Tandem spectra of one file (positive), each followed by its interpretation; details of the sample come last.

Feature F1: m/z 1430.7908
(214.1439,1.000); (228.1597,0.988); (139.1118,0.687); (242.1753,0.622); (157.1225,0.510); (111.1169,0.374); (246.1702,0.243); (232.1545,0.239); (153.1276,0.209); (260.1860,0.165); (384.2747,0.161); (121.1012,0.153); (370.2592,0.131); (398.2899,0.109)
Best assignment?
By mass alone: 157.1225 C9H17O2+, 153.1276 C10H17O+, 139.1118 C9H15O+, 121.1012 C9H13+, 111.1169 C8H15+. RT = 8.0 min

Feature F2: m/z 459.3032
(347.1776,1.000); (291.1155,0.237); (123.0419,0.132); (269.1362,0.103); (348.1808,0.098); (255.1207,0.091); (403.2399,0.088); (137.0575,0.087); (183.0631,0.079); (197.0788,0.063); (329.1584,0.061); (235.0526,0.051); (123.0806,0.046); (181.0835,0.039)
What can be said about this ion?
Ion C28H44O3P+, likely [M+H]+ of C28H43O3P; structure open. Class: Benzene and substituted derivatives. RT = 8.8 min.
Peak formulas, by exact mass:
235.0526 C12H12O3P+
291.1155 C16H20O3P+
347.1776 C20H28O3P+
403.2399 C24H36O3P+ (C4H8 lost)
Structure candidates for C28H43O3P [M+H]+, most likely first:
bis(2,4-ditert-butylphenyl) hydrogen phosphite, CC(C)(C)c1ccc(OP(O)Oc2ccc(C(C)(C)C)cc2C(C)(C)C)c(C(C)(C)C)c1 (0.47)
bis(3,4-ditert-butylphenyl) hydrogen phosphite, CC(C)(C)c1ccc(OP(O)Oc2ccc(C(C)(C)C)c(C(C)(C)C)c2)cc1C(C)(C)C (0.04)
bis(2,6-ditert-butylphenyl) hydrogen phosphite, CC(C)(C)c1cccc(C(C)(C)C)c1OP(O)Oc1c(C(C)(C)C)cccc1C(C)(C)C (0.04)
not listed (0.45)

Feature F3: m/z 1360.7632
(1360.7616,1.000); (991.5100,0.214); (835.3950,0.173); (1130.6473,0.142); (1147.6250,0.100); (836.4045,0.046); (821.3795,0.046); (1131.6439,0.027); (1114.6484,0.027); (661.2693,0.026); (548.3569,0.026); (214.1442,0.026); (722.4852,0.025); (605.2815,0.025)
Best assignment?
No confident match or formula. RT = 8.5 min

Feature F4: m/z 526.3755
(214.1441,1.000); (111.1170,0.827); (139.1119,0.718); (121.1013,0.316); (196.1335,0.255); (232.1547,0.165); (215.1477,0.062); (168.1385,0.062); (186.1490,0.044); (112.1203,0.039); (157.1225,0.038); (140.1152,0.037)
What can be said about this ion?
Tentative composition C29H52NO7+. Another ion of the same compound would help confirm this. RT = 8.4 min.
Peak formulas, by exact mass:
111.1170 C8H15+
121.1013 C9H13+
139.1119 C9H15O+
168.1385 C10H18NO+
186.1490 C10H20NO2+
196.1335 C11H18NO2+
214.1441 C11H20NO3+
232.1547 C11H22NO4+

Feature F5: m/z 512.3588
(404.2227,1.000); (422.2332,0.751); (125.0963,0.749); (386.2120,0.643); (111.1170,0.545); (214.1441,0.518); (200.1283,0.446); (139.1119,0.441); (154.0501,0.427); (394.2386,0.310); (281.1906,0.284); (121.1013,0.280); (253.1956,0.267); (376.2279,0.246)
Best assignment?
Tentative composition C28H50NO7+. RT = 8.3 min

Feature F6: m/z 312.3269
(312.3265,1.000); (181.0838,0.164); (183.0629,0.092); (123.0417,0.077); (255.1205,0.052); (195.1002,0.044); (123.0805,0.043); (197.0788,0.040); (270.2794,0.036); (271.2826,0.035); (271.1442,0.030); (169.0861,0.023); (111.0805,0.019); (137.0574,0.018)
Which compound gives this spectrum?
Precursor loses C3H6 to 270.2794. By mass alone: 111.0805 C7H11O+. RT = 8.6 min

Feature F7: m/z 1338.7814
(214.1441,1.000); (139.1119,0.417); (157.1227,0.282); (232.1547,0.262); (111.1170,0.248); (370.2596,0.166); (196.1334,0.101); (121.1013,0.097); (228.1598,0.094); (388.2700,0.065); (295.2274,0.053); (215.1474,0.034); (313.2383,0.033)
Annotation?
By mass alone: 157.1227 C9H17O2+, 139.1119 C9H15O+, 121.1013 C9H13+, 111.1170 C8H15+. RT = 8.5 min

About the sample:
Sample origin: Lysobacter sp. YR284
Mass spectrometer: Q Exactive
Study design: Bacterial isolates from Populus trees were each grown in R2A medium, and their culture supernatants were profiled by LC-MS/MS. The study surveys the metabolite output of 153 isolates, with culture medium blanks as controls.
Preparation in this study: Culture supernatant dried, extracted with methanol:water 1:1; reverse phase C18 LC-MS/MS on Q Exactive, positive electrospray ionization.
Run details: method: C18 reverse phase, positive mode, Q Exactive; extract: methanol-water (1:1); medium: R2A; strain: Lysobacter sp. YR284; material: culture supernatant
Data set: Populus trees 153 microbial isolates
